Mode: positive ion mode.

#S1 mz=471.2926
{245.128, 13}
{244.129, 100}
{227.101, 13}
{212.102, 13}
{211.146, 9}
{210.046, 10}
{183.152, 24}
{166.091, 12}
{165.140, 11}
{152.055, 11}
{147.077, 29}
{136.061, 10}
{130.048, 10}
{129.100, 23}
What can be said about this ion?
Tentative composition C21H39N6O6+. (p = 0.57). Retention 35 s.
Peak formulas, by exact mass: m/z 245.128 C14H17N2O2+; m/z 244.129 C10H18N3O4+; m/z 211.146 C16H19+; m/z 152.055 C4H10NO5+; m/z 147.077 C5H11N2O3+

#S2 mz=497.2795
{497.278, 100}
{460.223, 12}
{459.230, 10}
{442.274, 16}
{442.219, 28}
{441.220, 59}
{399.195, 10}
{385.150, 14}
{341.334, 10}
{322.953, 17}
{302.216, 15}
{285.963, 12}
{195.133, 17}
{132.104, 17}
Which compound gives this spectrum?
Composition C28H43NaO4P+; not identified further. Another ion of the same compound would help confirm this. Retention 502 s.

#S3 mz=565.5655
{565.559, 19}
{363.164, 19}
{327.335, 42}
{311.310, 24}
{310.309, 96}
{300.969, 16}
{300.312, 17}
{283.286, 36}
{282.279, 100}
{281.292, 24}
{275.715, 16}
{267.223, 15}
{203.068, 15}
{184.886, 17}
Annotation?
Tentative composition C36H73N2O2+. (p = 0.58). Retention 621 s.
Possible structures for C36H72N2O2 [M+H]+ (probability): N-[2-(hexadecanoylamino)ethyl]octadecanamide, CCCCCCCCCCCCCCCCCC(=O)NCCNC(=O)CCCCCCCCCCCCCCC (0.21); N-[4-(hexadecanoylamino)butyl]hexadecanamide, CCCCCCCCCCCCCCCC(=O)NCCCCNC(=O)CCCCCCCCCCCCCCC (0.11); none of these (0.68)
Peak formulas, by exact mass: m/z 327.335 C20H43N2O+; m/z 310.309 C20H40NO+; m/z 282.279 C18H36NO+

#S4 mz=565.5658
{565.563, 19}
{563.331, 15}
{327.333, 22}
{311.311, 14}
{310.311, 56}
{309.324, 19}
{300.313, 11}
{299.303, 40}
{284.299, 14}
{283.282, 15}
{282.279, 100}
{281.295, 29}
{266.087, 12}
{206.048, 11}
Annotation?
Tentative composition C36H73N2O2+. The call may need more than this one scan. (p = 0.62). Retention 631 s.
Possible structures for C36H72N2O2 [M+H]+ (probability): N-[2-(hexadecanoylamino)ethyl]octadecanamide, CCCCCCCCCCCCCCCCCC(=O)NCCNC(=O)CCCCCCCCCCCCCCC (0.08); CCCCCCCCCCCCCCCC(=O)NCCN(CC)C(=O)CCCCCCCCCCCCCCC (in silico) (0.04); none of these (0.88)
Peak formulas, by exact mass: m/z 565.563 C36H73N2O2+ (precursor); m/z 310.311 C20H40NO+; m/z 309.324 C20H41N2+; m/z 299.303 C18H39N2O+; m/z 282.279 C18H36NO+; m/z 281.295 C18H37N2+

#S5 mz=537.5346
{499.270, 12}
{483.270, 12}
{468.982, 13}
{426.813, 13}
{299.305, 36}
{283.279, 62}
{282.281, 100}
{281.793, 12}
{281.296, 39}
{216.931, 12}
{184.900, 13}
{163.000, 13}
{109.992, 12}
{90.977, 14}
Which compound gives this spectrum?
Tentative composition C34H69N2O2+. The call may need more than this one scan. Some main peaks are unassigned, so the spectrum may be mixed. Retention 647 s.

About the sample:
Organism or sample type: Streptococcus salivarius
Instrument: maXis
Medium: Todd Hewitt Agar
Method: maXis
Dataset: ref Bacteria Firmicutes Bacilli Lactobacillales Streptococcaceae Streptococcus salivarius RAQ001
